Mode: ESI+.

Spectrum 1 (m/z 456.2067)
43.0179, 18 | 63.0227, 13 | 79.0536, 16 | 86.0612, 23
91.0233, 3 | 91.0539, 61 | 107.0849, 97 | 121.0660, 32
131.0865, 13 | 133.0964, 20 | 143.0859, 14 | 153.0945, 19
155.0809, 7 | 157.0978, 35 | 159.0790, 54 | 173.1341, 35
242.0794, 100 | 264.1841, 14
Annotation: Small ions: 143.0859 C11H11+, 133.0964 C5H13N2O2+, 107.0849 C8H11+, 91.0539 C7H7+, 79.0536 C6H7+, 63.0227 C5H3+, 43.0179 C2H3O+. Possible markers: 91.0539 (benzyl or tropylium). Retention time: 7.6 min.

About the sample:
Source: Penicillium atrosanguineum
Acquired on: 6545 Q-TOF LC/MS
Preparation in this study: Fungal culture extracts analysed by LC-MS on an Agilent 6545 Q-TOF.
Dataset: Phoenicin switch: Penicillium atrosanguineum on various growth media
